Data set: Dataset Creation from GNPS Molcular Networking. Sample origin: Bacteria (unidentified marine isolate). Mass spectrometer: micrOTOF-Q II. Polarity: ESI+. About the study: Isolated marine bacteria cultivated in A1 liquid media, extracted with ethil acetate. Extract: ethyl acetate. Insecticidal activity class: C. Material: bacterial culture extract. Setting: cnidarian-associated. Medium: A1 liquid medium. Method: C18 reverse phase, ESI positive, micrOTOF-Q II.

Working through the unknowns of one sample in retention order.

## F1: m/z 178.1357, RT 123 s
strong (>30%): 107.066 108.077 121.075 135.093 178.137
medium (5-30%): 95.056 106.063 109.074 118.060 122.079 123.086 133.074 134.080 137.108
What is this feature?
Low-mass fragments fit 137.108 C8H13N2+. No confident formula. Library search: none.

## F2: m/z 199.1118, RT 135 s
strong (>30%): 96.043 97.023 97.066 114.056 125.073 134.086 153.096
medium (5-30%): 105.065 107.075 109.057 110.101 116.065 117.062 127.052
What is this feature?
No confident formula. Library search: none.

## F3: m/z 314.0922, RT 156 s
strong (>30%): 97.025 136.061 [C5H6N5+ (loss of C6H10O4S)]
medium (5-30%): 119.034 137.057 296.080 [C11H14N5O3S+ (loss of H2O)] 314.091 [precursor]
weak (<5%): 98.029
What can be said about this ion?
Likely formula C11H15N5O4S ([M+H]+, ion C11H16N5O4S+). Class: 5'-deoxyribonucleosides. (p = 0.97).
Possible structures for C11H15N5O4S [M+H]+ (probability): 5'-Deoxy-5'-(methylsulfinyl)adenosine, C[S+]([O-])CC1OC(n2cnc3c(N)ncnc32)C(O)C1O (30%); not listed (70%)

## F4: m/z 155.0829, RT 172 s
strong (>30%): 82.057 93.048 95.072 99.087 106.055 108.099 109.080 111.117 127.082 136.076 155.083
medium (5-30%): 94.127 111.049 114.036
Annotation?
Tentative composition C7H11N2O2+. This scan alone may not settle the call. Much of the strong signal is not assigned to this ion.

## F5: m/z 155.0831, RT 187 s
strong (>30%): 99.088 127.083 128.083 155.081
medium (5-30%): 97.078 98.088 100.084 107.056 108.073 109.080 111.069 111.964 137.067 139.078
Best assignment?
Tentative composition C7H11N2O2+. This scan alone may not settle the call. Much of the strong signal is not assigned to this ion.

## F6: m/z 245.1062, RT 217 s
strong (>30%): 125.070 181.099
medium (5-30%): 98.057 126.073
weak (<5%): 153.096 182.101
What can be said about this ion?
Tentative formulas, best first: C11H18ClN2O2+, score 0.19. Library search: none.

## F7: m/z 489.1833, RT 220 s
strong (>30%): 125.069 [C6H9N2O+] 181.100
medium (5-30%): 153.100 182.102 245.099 [C15H17OS+]
weak (<5%): 126.074 246.099
Which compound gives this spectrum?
Tentative composition C20H33N4O6S2+. (p = 0.81).
Possible structures for C10H16N2O3S [2M+H]+ (probability): Cyclo(L-Pro-OMet), C[S+]([O-])CCC1NC(=O)C2CCCN2C1=O (30%); not listed (70%)

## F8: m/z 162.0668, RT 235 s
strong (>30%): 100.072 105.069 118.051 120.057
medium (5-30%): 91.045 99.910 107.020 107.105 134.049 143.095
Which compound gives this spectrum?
The ion is C8H8N3O+. This scan alone may not settle the call. Much of the strong signal is not assigned to this ion.

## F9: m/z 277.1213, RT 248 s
strong (>30%): 107.049 [C7H7O+ (loss of C7H10N2O3)]
medium (5-30%): 91.048 92.053 98.062 108.056 [C7H8O+•] 111.088 115.078 117.027 119.044 [C3H7N2O3+ (loss of C11H10O)] 130.042 135.045 137.040 146.046 258.101
What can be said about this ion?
Likely formula C14H16N2O4 ([M+H]+, ion C14H17N2O4+). This scan alone may not settle the call. (p = 0.78).
Possible structures for C14H16N2O4 [M+H]+ (probability): cyclo(3-Hydroxy-Pro-Tyr), O=C1NC(Cc2ccc(O)cc2)C(=O)N2CC(O)CC12 (31%); not listed (69%)

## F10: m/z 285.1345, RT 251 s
strong (>30%): 110.070 [C5H8N3+ (loss of C10H9NO2)] 285.133 [precursor]
medium (5-30%): 103.052 113.025 120.077 [C3H10N3O2+ (loss of C12H7N)] 268.104
weak (<5%): 93.048 107.069 111.070 144.080 [C10H10N+ (loss of C5H7N3O2)] 240.108 257.151 267.113 276.103
Annotation?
Tentative composition C15H17N4O2+. This scan alone may not settle the call. (p = 0.77).
Possible structures (probability): Phe-his, NC(Cc1ccccc1)C(=O)NC(Cc1cnc[nH]1)C(=O)O as [M+H-H2O]+ (24%); CYCLO(-HIS-PHE), O=C1NC(Cc2cnc[nH]2)C(=O)NC1Cc1ccccc1 as [M+H]+ (23%); not listed (53%)

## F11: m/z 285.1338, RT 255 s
strong (>30%): 110.071 [C5H8N3+ (loss of C10H9NO2)] 285.133 [precursor]
medium (5-30%): 93.041 103.052 111.074 120.077 [C3H10N3O2+ (loss of C12H7N)] 268.107 [C15H14N3O2+ (loss of NH3)]
weak (<5%): 91.047 95.058 130.061 [C4H8N3O2+ (loss of C11H9N)] 257.133 258.152 267.130 269.099
Identity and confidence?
Tentative composition C15H17N4O2+. Class: Carboxylic acids and derivatives. (p = 0.86).
Possible structures (probability): Phe-his, NC(Cc1ccccc1)C(=O)NC(Cc1cnc[nH]1)C(=O)O as [M+H-H2O]+ (30%); CYCLO(-HIS-PHE), O=C1NC(Cc2cnc[nH]2)C(=O)NC1Cc1ccccc1 as [M+H]+ (30%); not listed (40%)

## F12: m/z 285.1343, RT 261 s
strong (>30%): 110.072 [C5H8N3+ (loss of C10H9NO2)] 285.134 [precursor]
medium (5-30%): 93.041 103.052 120.078 257.139 [C14H17N4O+ (loss of CO)] 268.107 [C15H14N3O2+ (loss of NH3)]
weak (<5%): 91.052 95.053 104.053 111.071 121.083 130.063 269.120
Best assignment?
Tentative composition C15H17N4O2+. Class: Carboxylic acids and derivatives. (p = 0.86).
Possible structures (probability): Phe-his, NC(Cc1ccccc1)C(=O)NC(Cc1cnc[nH]1)C(=O)O as [M+H-H2O]+ (30%); CYCLO(-HIS-PHE), O=C1NC(Cc2cnc[nH]2)C(=O)NC1Cc1ccccc1 as [M+H]+ (30%); not listed (40%)

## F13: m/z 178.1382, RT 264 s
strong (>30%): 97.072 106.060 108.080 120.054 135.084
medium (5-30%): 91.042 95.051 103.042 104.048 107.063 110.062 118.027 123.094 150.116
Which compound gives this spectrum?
No confident formula. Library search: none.

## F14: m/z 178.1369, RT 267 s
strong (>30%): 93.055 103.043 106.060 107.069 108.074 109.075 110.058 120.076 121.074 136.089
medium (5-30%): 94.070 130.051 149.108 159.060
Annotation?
Neutral losses: C3H6 to 136.089. No confident formula. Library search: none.

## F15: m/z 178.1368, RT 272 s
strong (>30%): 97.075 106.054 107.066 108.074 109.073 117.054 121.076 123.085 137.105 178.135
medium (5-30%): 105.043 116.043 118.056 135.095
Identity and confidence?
No confident formula. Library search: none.

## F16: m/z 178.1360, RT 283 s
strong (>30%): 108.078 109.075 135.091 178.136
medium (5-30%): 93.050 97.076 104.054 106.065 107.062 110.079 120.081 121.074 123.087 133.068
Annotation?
Low-mass fragments fit 120.081 C8H10N+. No confident formula. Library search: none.

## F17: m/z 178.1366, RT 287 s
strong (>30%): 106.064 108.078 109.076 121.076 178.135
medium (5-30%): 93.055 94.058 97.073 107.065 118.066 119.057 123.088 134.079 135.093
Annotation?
No confident formula. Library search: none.

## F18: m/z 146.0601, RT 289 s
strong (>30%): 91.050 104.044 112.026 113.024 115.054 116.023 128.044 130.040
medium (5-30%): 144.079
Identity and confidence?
Tentative composition C9H8NO+. Much of the strong signal is not assigned to this ion.

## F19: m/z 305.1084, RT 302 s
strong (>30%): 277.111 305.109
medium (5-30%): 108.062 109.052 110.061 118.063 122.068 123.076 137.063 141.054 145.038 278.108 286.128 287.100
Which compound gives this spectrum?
Neutral losses: CO to 277.111. Tentative formulas, best first: C12H22N2O3PS+, score 0.20. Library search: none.

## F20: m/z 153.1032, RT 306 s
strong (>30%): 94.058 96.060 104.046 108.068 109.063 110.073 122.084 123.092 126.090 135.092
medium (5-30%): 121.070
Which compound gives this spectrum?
The ion is C8H13N2O+. This scan alone may not settle the call.

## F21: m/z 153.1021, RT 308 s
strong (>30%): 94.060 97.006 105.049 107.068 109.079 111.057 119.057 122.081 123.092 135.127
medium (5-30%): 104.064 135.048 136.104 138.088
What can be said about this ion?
Tentative composition C8H13N2O+. This scan alone may not settle the call. Much of the strong signal is not assigned to this ion.

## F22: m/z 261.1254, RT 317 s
strong (>30%): 91.050 [C2H7N2O2+ (loss of C12H10O)] 107.050 261.126
medium (5-30%): 101.065 103.053 [C8H7+ (loss of C6H10N2O3)] 108.055 113.067 120.077 123.076 [C3H11N2O3+ (loss of C11H6)] 130.062 136.073
weak (<5%): 92.051 98.057 197.126
Which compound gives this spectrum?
The ion is C14H17N2O3+. (p = 0.93)

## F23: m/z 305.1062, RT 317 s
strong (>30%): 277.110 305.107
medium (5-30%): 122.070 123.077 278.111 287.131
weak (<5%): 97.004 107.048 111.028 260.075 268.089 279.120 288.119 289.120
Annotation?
Neutral losses: CO to 277.110. Low-mass fragments fit 122.070 C6H8N3+. No confident formula. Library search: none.

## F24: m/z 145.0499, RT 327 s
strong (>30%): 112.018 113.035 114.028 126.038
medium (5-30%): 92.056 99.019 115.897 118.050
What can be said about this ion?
Tentative composition C6H9O4+. Much of the strong signal is not assigned to this ion.

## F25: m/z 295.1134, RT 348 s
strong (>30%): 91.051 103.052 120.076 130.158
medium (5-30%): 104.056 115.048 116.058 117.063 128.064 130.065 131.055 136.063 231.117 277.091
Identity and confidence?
Neutral losses: C6H12O6 to 115.048. No confident formula. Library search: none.

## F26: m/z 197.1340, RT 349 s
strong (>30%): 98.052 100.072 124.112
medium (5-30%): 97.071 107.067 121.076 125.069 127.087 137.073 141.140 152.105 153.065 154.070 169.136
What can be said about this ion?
No confident formula. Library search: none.

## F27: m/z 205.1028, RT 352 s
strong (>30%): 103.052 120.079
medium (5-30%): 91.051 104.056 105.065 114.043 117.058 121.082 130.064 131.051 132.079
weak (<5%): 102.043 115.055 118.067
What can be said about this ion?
No confident formula. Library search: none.

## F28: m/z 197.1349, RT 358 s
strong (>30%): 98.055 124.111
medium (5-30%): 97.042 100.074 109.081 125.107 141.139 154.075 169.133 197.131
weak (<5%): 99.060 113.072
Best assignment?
No confident formula. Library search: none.

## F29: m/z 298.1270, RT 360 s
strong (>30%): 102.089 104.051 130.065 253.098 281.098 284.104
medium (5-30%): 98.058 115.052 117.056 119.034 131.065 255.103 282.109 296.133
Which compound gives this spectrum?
Neutral losses: NH3 to 281.098. Low-mass fragments fit 130.065 C9H8N+. No confident formula. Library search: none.
